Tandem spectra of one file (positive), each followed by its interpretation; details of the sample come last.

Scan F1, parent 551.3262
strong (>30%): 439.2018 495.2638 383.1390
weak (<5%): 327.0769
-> [M+H]+ of C34H47O4P; a weak lead is bis(2,4-ditert-butylphenyl) phenyl phosphate, CC(C)(C)c1ccc(OP(=O)(Oc2ccccc2)Oc2ccc(C(C)(C)C)cc2C(C)(C)C)c(C(C)(C)C)c1 or something close to it. Likely class: Organic phosphoric acids and derivatives. Confidence 0.52. Elutes at 55.3 min.
Peaks:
327.0769 = C18H16O4P+
383.1390 = C22H24O4P+
439.2018 = C26H32O4P+
495.2638 = C30H40O4P+ (loss of C4H8)
Structure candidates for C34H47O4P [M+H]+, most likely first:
0.34 bis(2,4-ditert-butylphenyl) phenyl phosphate, CC(C)(C)c1ccc(OP(=O)(Oc2ccccc2)Oc2ccc(C(C)(C)C)cc2C(C)(C)C)c(C(C)(C)C)c1
0.66 other

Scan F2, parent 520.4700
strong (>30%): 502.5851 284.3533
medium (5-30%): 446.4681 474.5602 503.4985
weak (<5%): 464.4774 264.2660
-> Ion formula C33H62NO3+; adduct and structure open. This scan alone may not settle the call. Much of the strong signal is not assigned to this ion. Elutes at 54.7 min.

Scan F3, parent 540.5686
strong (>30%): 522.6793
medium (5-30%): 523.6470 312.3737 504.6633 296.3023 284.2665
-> Ion formula probably C35H74NO2+. Elutes at 54.6 min.

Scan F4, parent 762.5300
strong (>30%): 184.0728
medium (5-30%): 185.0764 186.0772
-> C40H77NO10P+; most likely C40H76NO10P as [M+H]+. No structure assigned. Confidence 0.97. Elutes at 55.2 min.
Peaks:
184.0728 = C5H15NO4P+

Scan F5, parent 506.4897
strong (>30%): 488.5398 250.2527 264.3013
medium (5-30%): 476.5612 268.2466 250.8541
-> Ion formula C33H64NO2+; adduct and structure open. This scan alone may not settle the call. Much of the strong signal is not assigned to this ion. Elutes at 55.4 min.

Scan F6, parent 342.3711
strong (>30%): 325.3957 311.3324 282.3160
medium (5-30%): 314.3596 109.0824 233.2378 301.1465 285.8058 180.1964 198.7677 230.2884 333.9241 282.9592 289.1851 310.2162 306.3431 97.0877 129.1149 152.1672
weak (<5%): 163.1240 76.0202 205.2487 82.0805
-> Ion formula probably C22H48NO+. Much of the strong signal is not assigned to this ion. Elutes at 54.9 min.

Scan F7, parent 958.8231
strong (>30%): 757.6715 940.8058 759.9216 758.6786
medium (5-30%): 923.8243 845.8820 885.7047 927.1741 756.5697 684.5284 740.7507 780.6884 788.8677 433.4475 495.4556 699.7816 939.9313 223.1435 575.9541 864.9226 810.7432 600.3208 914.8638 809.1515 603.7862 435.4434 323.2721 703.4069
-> A weak lead: HexCer 50:0;O4, C56H111NO10, [M+H]+. Elutes at 54.4 min.

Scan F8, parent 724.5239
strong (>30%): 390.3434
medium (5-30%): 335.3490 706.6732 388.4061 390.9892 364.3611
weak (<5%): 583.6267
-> Ion formula C41H75NO7P+; adduct and structure open. This scan alone may not settle the call. Elutes at 55.8 min.

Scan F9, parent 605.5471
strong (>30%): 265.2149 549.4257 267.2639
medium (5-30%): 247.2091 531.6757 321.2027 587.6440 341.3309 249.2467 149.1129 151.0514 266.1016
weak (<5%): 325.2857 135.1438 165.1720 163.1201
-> Ion formula probably C39H73O4+. Elutes at 54.9 min.

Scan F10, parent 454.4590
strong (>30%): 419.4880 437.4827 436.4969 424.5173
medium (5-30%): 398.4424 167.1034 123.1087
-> Ion formula C29H60NO2+; adduct and structure open. This scan alone may not settle the call. Much of the strong signal is not assigned to this ion. Elutes at 55.0 min.

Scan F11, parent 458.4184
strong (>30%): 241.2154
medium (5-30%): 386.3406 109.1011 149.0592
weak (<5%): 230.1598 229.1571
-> C27H56NO4+; most likely C27H52O4 as [M+NH4]+. No structure assigned. Confidence 0.85. Elutes at 55.7 min.
Peaks:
109.1011 = C8H13+
241.2154 = C15H29O2+
Structure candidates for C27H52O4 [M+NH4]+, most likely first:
0.30 2-dodecanoyloxypropyl dodecanoate, CCCCCCCCCCCC(=O)OCC(C)OC(=O)CCCCCCCCCCC
0.07 3-dodecanoyloxypropyl dodecanoate, CCCCCCCCCCCC(=O)OCCCOC(=O)CCCCCCCCCCC
0.63 other

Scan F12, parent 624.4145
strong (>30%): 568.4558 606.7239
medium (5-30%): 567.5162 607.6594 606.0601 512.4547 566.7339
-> Ion formula probably C38H59NO4P+. This ion alone may not settle the call. Much of the strong signal is not assigned to this ion. Elutes at 55.3 min.

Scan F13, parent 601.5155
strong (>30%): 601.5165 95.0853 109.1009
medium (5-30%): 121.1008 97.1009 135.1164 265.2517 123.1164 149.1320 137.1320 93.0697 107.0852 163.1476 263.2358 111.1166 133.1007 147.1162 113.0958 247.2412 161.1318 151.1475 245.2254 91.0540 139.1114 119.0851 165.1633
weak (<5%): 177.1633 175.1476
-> C39H69O4+; most likely C39H70O5 as [M+H-H2O]+. No structure assigned. Confidence 0.83. Elutes at 55.3 min.
Peaks:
91.0540 = C7H7+
93.0697 = C7H9+
95.0853 = C7H11+
97.1009 = C7H13+
107.0852 = C8H11+
109.1009 = C8H13+
111.1166 = C8H15+
113.0958 = C7H13O+
119.0851 = C9H11+
121.1008 = C9H13+
123.1164 = C9H15+
133.1007 = C10H13+
135.1164 = C10H15+
137.1320 = C10H17+
139.1114 = C9H15O+
147.1162 = C11H15+
149.1320 = C11H17+
151.1475 = C11H19+
161.1318 = C12H17+
163.1476 = C12H19+
165.1633 = C12H21+
175.1476 = C13H19+
177.1633 = C13H21+
245.2254 = C18H29+
247.2412 = C18H31+
263.2358 = C18H31O+
265.2517 = C18H33O+
601.5165 = precursor

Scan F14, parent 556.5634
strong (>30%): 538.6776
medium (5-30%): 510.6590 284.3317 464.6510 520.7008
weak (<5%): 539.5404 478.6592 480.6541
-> Ion formula probably C35H74NO3+. Much of the strong signal is not assigned to this ion. Elutes at 55.0 min.

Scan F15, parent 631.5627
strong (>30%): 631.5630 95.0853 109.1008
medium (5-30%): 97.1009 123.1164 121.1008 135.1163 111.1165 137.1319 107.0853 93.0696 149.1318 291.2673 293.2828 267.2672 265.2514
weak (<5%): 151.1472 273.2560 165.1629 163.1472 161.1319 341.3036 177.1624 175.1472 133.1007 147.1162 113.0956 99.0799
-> Ion formula probably C41H75O4+. Elutes at 55.6 min.
Peaks:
93.0696 = C7H9+
95.0853 = C7H11+
97.1009 = C7H13+
99.0799 = C6H11O+
107.0853 = C8H11+
109.1008 = C8H13+
111.1165 = C8H15+
113.0956 = C7H13O+
121.1008 = C9H13+
123.1164 = C9H15+
133.1007 = C10H13+
135.1163 = C10H15+
137.1319 = C10H17+
147.1162 = C11H15+
149.1318 = C11H17+
151.1472 = C11H19+
161.1319 = C12H17+
163.1472 = C12H19+
165.1629 = C12H21+
175.1472 = C13H19+
177.1624 = C13H21+
265.2514 = C18H33O+
267.2672 = C18H35O+
273.2560 = C20H33+
291.2673 = C20H35O+
293.2828 = C20H37O+
341.3036 = C21H41O3+
631.5630 = precursor

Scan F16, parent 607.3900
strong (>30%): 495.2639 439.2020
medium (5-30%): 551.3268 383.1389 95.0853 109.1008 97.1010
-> C38H56O4P+; most likely C38H55O4P as [M+H]+. No structure assigned. Confidence 0.86. Elutes at 55.2 min.
Peaks:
95.0853 = C7H11+
97.1010 = C7H13+
109.1008 = C8H13+
383.1389 = C22H24O4P+
439.2020 = C26H32O4P+
495.2639 = C30H40O4P+
551.3268 = C34H48O4P+ (loss of C4H8)
Structure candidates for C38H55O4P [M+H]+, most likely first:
0.16 CC(C)(C)c1ccc(OP(=O)(Oc2ccc(C(C)(C)C)cc2C(C)(C)C)Oc2ccc(C(C)(C)C)cc2C(C)(C)C)cc1 (in silico)
0.04 (2-tert-butylphenyl) bis(2,4-ditert-butylphenyl) phosphate, CC(C)(C)c1ccc(OP(=O)(Oc2ccccc2C(C)(C)C)Oc2ccc(C(C)(C)C)cc2C(C)(C)C)c(C(C)(C)C)c1
0.80 other

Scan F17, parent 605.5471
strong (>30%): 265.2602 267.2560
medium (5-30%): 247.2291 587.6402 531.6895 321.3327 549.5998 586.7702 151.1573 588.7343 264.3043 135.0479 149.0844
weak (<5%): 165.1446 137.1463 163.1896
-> Ion formula C39H73O4+; adduct and structure open. This scan alone may not settle the call. Elutes at 55.9 min.

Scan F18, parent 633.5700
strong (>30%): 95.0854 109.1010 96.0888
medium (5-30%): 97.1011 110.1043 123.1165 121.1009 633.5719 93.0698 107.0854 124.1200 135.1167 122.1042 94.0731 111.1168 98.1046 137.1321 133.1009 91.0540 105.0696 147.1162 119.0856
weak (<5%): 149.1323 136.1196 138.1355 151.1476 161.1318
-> By mass alone: 147.1162 C11H15+, 137.1321 C10H17+, 135.1167 C10H15+, 133.1009 C10H13+, 123.1165 C9H15+, 121.1009 C9H13+, 119.0856 C9H11+, 111.1168 C8H15+, 109.1010 C8H13+, 107.0854 C8H11+, 105.0696 C8H9+, 97.1011 C7H13+, 95.0854 C7H11+, 93.0698 C7H9+, 91.0540 C7H7+. Formula: undetermined. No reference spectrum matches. Elutes at 54.7 min.

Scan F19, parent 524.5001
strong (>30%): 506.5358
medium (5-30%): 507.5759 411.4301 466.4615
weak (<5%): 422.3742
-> Ion formula probably C33H66NO3+. This scan alone may not settle the call. Elutes at 55.4 min.

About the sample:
Source: Homo sapiens
MS platform: LTQ Orbitrap Velos
Study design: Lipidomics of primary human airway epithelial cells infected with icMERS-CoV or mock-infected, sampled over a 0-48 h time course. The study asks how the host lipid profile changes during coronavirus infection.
Treatment: mock infection
Material: primary human airway epithelial cells
Method: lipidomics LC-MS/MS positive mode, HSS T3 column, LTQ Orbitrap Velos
Time: 36 h
Title: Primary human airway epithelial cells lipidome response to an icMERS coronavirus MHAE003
